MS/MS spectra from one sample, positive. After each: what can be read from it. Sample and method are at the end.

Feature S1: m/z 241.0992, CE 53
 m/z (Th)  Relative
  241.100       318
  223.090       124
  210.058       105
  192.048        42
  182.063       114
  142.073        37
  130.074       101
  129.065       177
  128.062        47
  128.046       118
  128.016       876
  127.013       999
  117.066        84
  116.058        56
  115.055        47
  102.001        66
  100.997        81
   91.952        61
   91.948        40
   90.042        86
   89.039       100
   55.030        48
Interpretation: Mass differences fit H2O to 223.090, CH5N to 210.058. Ion formula probably C11H15N2O4+. What was isolated is the M+2 isotope of that ion. Retention 3.9 min.

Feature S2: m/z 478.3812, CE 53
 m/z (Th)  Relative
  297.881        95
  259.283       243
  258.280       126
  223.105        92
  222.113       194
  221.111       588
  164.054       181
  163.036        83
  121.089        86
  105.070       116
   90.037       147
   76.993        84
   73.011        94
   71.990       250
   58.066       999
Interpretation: Ranked ion formulas (unconfirmed): C28H52N3OS+ (score 0.12, explains 65%). Retention 3.8 min.

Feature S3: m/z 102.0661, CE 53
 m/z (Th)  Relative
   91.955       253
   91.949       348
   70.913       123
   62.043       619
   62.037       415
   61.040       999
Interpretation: Ion formula probably C3H8N3O+. Some main peaks are unassigned, so the spectrum may be mixed. Retention 3.9 min.

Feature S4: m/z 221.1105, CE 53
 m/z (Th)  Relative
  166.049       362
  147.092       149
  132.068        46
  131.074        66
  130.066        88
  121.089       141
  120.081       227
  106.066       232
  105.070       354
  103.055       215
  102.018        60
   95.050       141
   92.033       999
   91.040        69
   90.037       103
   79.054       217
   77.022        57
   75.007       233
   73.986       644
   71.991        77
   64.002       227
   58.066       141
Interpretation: The ion is C12H17N2S+. Some main peaks are unassigned, so the spectrum may be mixed. Retention 3.7 min.

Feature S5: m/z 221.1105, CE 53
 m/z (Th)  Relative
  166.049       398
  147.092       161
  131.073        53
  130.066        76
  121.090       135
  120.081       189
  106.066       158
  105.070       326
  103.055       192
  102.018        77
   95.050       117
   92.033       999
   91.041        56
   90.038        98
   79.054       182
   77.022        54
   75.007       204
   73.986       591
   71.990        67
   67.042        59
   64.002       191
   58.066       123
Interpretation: Main product ions: 120.081 C8H10N+, 105.070 C8H9+, 103.055 C8H7+. The ion is C12H17N2S+. Some main peaks are unassigned, so the spectrum may be mixed. Retention 3.7 min.

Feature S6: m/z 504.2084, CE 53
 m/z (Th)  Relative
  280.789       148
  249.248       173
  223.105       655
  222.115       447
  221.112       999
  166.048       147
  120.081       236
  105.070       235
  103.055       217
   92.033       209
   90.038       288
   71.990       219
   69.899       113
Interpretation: No annotation. Retention 3.9 min.

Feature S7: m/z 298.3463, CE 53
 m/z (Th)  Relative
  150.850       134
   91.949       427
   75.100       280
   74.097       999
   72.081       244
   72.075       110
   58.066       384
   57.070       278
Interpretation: [M]+ of C20H44N; a weak lead is Ethyl-hexadecyl-dimethylammonium, CCCCCCCCCCCCCCCC[N+](C)(C)CC or something close to it. Likely class: Organonitrogen compounds. Retention 3.4 min.
Structure candidates for C20H44N [M]+, most likely first: Ethyl-hexadecyl-dimethylammonium, CCCCCCCCCCCCCCCC[N+](C)(C)CC: 66%; none of these: 34%

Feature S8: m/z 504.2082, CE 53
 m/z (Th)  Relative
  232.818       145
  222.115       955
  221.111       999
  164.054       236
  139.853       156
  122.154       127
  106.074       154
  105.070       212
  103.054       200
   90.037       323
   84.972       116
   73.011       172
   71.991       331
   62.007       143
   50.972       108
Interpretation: Unknown. Retention 3.8 min.

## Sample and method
Species: Rattus norvegicus
Instrument: Thermo Q Exactive Orbitrap
Run details: health: chronic social isolation (depression model); time: 3 weeks treatment; treatment: fluoxetine; dose: 15 mg/kg/day; material: serum; chromatography: HILIC; SeQuant ZIC-HILIC (150 x 2.1mm,5um)
Data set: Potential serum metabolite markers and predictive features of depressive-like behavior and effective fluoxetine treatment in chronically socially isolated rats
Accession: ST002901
